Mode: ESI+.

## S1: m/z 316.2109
++++ [50-100%]: 102.0900 [C5H12NO+] | +++ [15-50%]: 115.0384 [C5H7O3+] 316.2108 [precursor] | ++ [4-15%]: 123.1166 [C9H15+ loss of C7H15NO5] 128.1052 152.0712 [C8H10NO2+ loss of C8H20O3] 173.9736 187.0254 193.0856 206.9401 208.0011
Result: C16H30NO5+; most likely C16H29NO5 as [M+H]+. No structure assigned. Confidence 0.86. RT 139 s.
Candidates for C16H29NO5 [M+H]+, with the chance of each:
  COC(=O)CCC(=O)OCCN1C(C)(C)CC(O)CC1(C)C: 0.11
  CC1(C)CC(OC(=O)CCCC(=O)O)CC(C)(C)N1CCO (in silico): 0.03
  COC(=O)CCC(=O)OC1CC(C)(C)N(CCO)C(C)(C)C1 (in silico): 0.03
  none of these: 0.83

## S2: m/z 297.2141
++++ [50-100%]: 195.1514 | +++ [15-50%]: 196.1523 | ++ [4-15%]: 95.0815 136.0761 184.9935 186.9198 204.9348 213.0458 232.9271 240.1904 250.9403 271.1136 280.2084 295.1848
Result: Best ion formula, uncertain: C16H29N2O3+. A better scan would help confirm this. Much of the strong signal is not assigned to this ion. RT 268 s.

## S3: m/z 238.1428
++++ [50-100%]: 178.1218 [C11H16NO+ loss of C2H4O2] | +++ [15-50%]: 136.1111 [C9H14N+ loss of C4H6O3] | ++ [4-15%]: 109.0654 [C7H9O+ loss of C6H11NO2] 119.0857 [C9H11+ loss of C4H9NO3] 121.0857 [C5H13O3+ loss of C8H7N] 122.0591 [C7H8NO+ loss of C6H12O2] 137.1158 148.0769 [C9H10NO+ loss of C4H10O2] 150.1246 179.1255 180.1300 213.1066 | + [0-4%]: 109.1035 143.0431
Result: C13H20NO3+; most likely C13H19NO3 as [M+H]+. No structure assigned. Confidence 0.83. RT 279 s.

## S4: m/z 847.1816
++++ [50-100%]: 147.0432 [C9H7O2+] 355.0777 | +++ [15-50%]: 229.0495 [C13H9O4+] 561.1394 562.1396 644.0068 847.1730 | ++ [4-15%]: 119.0494 [C8H7O+] 169.0286 225.1453 279.1270 309.0754 356.0846 759.8478
Result: Best ion formula, uncertain: C43H36NaO17+. Confidence 0.57. RT 316 s.
Candidates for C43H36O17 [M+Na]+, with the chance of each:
  CC(=O)OC1C(COC(=O)C=Cc2ccc(O)cc2)OC(Oc2c(-c3ccc(O)cc3)oc3cc(O)cc(O)c3c2=O)C(OC(=O)C=Cc2ccc(O)cc2)C1OC(C)=O: 0.38
  none of these: 0.62

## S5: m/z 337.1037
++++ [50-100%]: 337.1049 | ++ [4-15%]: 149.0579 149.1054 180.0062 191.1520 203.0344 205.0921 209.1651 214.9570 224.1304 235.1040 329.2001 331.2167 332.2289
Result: Ion formula C18H18NaO5+; adduct and structure open. Another ion of the same compound would help confirm this. RT 336 s.

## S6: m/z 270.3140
++++ [50-100%]: 270.3127 [precursor] | +++ [15-50%]: 158.1905 [C10H24N+ loss of C8H16] | ++ [4-15%]: 156.1730 159.1880 | + [0-4%]: 152.1108 188.9751 225.0551
Result: Ion formula C18H40N+; adduct and structure open. A better scan would help confirm this. Confidence 0.91. RT 347 s.

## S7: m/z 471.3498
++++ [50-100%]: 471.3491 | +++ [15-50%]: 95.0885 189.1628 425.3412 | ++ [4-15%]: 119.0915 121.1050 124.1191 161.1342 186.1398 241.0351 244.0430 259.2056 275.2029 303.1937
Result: Best ion formula, uncertain: C30H47O4+. RT 369 s.

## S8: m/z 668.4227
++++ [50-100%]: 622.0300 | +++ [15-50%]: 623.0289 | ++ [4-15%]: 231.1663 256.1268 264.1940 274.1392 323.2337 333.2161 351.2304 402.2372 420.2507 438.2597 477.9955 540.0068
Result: Best ion formula, uncertain: C33H58N5O9+. A better scan would help confirm this. Much of the strong signal is not assigned to this ion. RT 371 s.

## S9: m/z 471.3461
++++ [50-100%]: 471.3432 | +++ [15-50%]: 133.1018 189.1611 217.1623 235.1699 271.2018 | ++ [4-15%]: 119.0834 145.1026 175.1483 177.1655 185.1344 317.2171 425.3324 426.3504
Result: Ion formula C30H47O4+; adduct and structure open. RT 371 s.

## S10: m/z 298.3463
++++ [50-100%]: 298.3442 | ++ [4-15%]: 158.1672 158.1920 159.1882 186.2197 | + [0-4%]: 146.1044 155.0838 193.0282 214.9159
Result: Best ion formula, uncertain: C20H44N+. A better scan would help confirm this. RT 380 s.

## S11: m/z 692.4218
++++ [50-100%]: 692.4187 [precursor] | +++ [15-50%]: 579.3370 | ++ [4-15%]: 133.0846 323.0961 380.2380 480.2649 481.2785 484.3101 512.3765 534.3300 580.3306 648.3806 [C32H55N3NaO9+ loss of CH4N2] 674.4097 [C33H57N5NaO8+ loss of H2O] 675.4139
Result: Best ion formula, uncertain: C33H59N5NaO9+. Another ion of the same compound would help confirm this. Confidence 0.72. RT 387 s.

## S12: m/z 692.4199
++++ [50-100%]: 692.4188 [precursor] | +++ [15-50%]: 579.3439 | ++ [4-15%]: 135.1287 176.0426 187.1069 [C8H15N2O3+] 253.1782 259.1475 292.2485 392.1186 [C14H19N5NaO7+] 462.2740 [C23H36N5O5+] 480.2882 481.2396 553.6609 562.3268
Result: Best ion formula, uncertain: C33H59N5NaO9+. Another ion of the same compound would help confirm this. Confidence 0.72. RT 388 s.

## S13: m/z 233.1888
++++ [50-100%]: 217.1603 [C15H21O+ loss of CH4] 233.1900 [precursor] | ++ [4-15%]: 105.0708 [C8H9+ loss of C8H16O] 121.0606 131.0833 148.1142 159.0986 174.0989 187.1203 199.1534 201.1263 202.1322 203.1413 [C14H19O+ loss of C2H6] 218.1631
Result: Best ion formula, uncertain: C16H25O+. Confidence 0.61. RT 397 s.

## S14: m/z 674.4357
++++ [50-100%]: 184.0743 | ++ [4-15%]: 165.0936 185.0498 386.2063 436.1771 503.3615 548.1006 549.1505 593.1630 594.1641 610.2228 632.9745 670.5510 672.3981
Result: Tentatively the lipid PS O-29:3 (C35H64NO9P, [M+H]+). Confidence 0.57. RT 401 s.

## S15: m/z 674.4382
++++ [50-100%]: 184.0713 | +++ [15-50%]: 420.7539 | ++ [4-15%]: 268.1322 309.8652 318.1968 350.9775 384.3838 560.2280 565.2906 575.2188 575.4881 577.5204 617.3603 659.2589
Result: Probably PS 29:1, C35H66NO10P, as [M+H-H2O]+. RT 402 s.

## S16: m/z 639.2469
++++ [50-100%]: 552.2310 580.2315 639.2470 [precursor] | +++ [15-50%]: 479.1833 480.2158 505.1869 506.1923 508.2510 [C33H34NO4+ loss of C2HN3O4] 517.2175 [C31H33O7+ loss of C4H2N4O] 535.2217 561.2178 [C31H33N2O8+ loss of C4H2N2] 579.2220 [C33H31N4O6+ loss of C2H4O2] 621.2391 [C35H33N4O7+ loss of H2O] 622.2422
Result: Best ion formula, uncertain: C35H35N4O8+. Confidence 0.54. RT 407 s.

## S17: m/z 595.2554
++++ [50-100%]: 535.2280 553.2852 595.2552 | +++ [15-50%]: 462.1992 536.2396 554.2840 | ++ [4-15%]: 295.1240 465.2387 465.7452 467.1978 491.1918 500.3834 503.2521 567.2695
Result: Best ion formula, uncertain: C34H35N4O6+. A better scan would help confirm this. RT 420 s.

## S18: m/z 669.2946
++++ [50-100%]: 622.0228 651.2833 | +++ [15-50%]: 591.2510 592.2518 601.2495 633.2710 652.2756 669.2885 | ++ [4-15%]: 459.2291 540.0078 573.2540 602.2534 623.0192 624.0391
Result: Losses from the precursor: H2O to 651.2833, 2 H2O to 633.2710, C6H6 to 591.2510. Formula: undetermined. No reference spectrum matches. RT 431 s.

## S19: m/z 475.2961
++++ [50-100%]: 251.0478 307.1115 [C16H20O4P+ loss of C12H24] | +++ [15-50%]: 363.1689 [C20H28O4P+ loss of C8H16] | ++ [4-15%]: 123.1223 177.1588 181.0970 189.1664 252.0497 252.0648 308.1283 352.1237 364.1720 420.2468 431.3222
Result: C28H44O4P+; most likely C28H43O4P as [M+H]+. No structure assigned. Class: Organic phosphoric acids and derivatives. A better scan would help confirm this. Confidence 0.84. RT 432 s.
Candidates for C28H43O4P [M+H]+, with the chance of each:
  bis(2,4-ditert-butylphenyl) hydrogen phosphate, CC(C)(C)c1ccc(OP(=O)(O)Oc2ccc(C(C)(C)C)cc2C(C)(C)C)c(C(C)(C)C)c1: 0.30
  bis(2,6-ditert-butylphenyl) hydrogen phosphate, CC(C)(C)c1cccc(C(C)(C)C)c1OP(=O)(O)Oc1c(C(C)(C)C)cccc1C(C)(C)C: 0.06
  CC(C)(C)CC(C)(C)c1ccc(OP(=O)(O)Oc2ccc(C(C)(C)CC(C)(C)C)cc2)cc1: 0.03
  bis(3,5-ditert-butylphenyl) hydrogen phosphate, CC(C)(C)c1cc(OP(=O)(O)Oc2cc(C(C)(C)C)cc(C(C)(C)C)c2)cc(C(C)(C)C)c1: 0.03
  none of these: 0.58

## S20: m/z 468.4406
++++ [50-100%]: 311.2918 [C20H39O2+ loss of C9H19NO] 368.3524 [C23H46NO2+ loss of C6H12O] | +++ [15-50%]: 369.3532 468.4352 [precursor] | ++ [4-15%]: 102.0890 105.0730 135.0403 203.0564 225.0501 249.2616 312.2988 313.2926 328.3212 [C20H42NO2+ loss of C9H16O] 415.3330
Result: Best ion formula, uncertain: C29H58NO3+. A better scan would help confirm this. Confidence 0.80. RT 442 s.

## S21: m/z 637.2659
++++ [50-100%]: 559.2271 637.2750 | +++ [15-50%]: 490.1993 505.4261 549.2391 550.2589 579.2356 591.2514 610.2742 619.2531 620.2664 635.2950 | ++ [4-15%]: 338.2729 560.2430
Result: Losses from the precursor: H2O to 619.2531. Ranked ion formulas (unconfirmed): C36H37N4O7+ (score 0.11, explains 77%). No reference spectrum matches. RT 443 s.

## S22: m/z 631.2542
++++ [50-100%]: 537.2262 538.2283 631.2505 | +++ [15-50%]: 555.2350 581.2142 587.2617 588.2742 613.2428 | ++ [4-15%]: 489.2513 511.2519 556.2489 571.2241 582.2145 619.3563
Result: Losses from the precursor: H2O to 613.2428, CO2 to 587.2617. Ranked ion formulas (unconfirmed): C37H35N4O6+ (score 0.18, explains 85%). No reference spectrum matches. RT 448 s.

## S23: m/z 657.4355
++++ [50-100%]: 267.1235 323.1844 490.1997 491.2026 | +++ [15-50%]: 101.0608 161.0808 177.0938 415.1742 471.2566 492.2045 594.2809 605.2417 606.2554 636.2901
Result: Ion formula C39H61O8+; adduct and structure open. A better scan would help confirm this. Much of the strong signal is not assigned to this ion. RT 451 s.

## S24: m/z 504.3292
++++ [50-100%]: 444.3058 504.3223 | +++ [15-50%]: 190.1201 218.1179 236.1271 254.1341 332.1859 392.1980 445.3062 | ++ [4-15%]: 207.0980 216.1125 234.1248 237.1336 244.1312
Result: Losses from the precursor: C2H4O2 to 444.3058. Formula: undetermined. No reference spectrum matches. RT 458 s.

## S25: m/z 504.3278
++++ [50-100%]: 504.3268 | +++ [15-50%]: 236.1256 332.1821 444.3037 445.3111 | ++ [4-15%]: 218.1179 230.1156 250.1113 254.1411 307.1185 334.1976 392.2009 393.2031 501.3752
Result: Ion formula C27H47NNaO6+; adduct and structure open. A better scan would help confirm this. RT 459 s.

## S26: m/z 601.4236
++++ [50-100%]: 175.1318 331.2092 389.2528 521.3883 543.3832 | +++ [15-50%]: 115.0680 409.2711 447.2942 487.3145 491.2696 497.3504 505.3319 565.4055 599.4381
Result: Losses from the precursor: 2 H2O to 565.4055. Formula: undetermined. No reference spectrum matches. RT 463 s.

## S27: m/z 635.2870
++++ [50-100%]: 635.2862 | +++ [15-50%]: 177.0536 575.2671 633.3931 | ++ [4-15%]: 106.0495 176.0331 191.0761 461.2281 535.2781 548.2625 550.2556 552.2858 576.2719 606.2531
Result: Losses from the precursor: C2H4O2 to 575.2671. Low-mass fragments fit 106.0495 C3H8NO3+. Formula: undetermined. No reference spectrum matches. RT 478 s.

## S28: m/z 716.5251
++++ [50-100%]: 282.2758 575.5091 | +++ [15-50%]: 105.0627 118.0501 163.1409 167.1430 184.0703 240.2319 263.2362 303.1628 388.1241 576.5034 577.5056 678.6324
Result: Best ion formula, uncertain: C39H75NO8P+. RT 482 s.

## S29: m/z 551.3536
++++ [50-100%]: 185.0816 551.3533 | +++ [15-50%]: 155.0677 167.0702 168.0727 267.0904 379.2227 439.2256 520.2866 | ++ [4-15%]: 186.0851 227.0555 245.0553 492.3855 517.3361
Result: Best ion formula, uncertain: C29H52NaO8+. A better scan would help confirm this. RT 486 s.

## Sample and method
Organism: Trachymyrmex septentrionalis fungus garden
Instrument: maXis
Run details: method: reverse phase C18, ESI positive, maXis Q-TOF; extract: dichloromethane-methanol 2:1; latitude and longitude as deposited: 39.71 N, 74.56 W; material: fungus garden
Data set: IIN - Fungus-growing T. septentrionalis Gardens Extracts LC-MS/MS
